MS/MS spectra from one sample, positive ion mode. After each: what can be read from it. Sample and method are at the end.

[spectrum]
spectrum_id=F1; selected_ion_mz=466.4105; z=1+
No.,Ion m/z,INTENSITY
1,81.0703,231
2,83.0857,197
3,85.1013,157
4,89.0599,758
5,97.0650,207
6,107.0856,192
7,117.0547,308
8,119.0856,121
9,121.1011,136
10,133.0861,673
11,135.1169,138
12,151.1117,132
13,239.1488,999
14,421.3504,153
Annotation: Likely formula C25H52O6 ([M+NH4]+, ion C25H56NO6+). Likely class: Organooxygen compounds. A better scan would help confirm this. Confidence 0.90. It comes off at 11.2 min.
Assigned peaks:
m/z 81.0703 C6H9+
m/z 83.0857 C6H11+
m/z 85.1013 C6H13+
m/z 97.0650 C6H9O+
m/z 107.0856 C8H11+
m/z 117.0547 C5H9O3+
m/z 119.0856 C9H11+
m/z 121.1011 C9H13+
m/z 135.1169 C10H15+
m/z 151.1117 C10H15O+
m/z 239.1488 C10H23O6+
Ranked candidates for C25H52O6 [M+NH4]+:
CCCCCCCCCCCCOCCOCCOCC(C)OCC(C)OCC(C)O (in silico), p=0.09
CCCCCCCCCCCCOCC(C)OCC(C)OCC(C)OCCOCCO, p=0.05
something else, p=0.86

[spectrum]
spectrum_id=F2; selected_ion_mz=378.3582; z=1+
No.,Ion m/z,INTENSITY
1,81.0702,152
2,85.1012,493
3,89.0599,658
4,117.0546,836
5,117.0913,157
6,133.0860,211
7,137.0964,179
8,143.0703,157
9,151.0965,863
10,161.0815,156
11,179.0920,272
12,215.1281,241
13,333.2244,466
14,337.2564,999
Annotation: Tentative composition C21H48NO4+. Confidence 0.78. It comes off at 11.2 min.
Assigned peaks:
m/z 81.0702 C6H9+
m/z 85.1012 C6H13+
m/z 117.0546 C5H9O3+
m/z 117.0913 C6H13O2+
m/z 137.0964 C9H13O+
m/z 151.0965 C6H15O4+

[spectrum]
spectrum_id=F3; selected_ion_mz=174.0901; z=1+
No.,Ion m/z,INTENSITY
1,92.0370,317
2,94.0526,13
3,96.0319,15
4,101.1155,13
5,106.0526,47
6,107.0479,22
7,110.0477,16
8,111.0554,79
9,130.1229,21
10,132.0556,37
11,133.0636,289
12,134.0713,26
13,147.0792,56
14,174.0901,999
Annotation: Losses from the precursor: HCN to 147.0792. Fragments with one fitting formula: 134.0713 C7H8N3+, 132.0556 C7H6N3+. It comes off at 11.2 min.

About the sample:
Source given for the study: environmental samples
Acquired on: Q Exactive
Study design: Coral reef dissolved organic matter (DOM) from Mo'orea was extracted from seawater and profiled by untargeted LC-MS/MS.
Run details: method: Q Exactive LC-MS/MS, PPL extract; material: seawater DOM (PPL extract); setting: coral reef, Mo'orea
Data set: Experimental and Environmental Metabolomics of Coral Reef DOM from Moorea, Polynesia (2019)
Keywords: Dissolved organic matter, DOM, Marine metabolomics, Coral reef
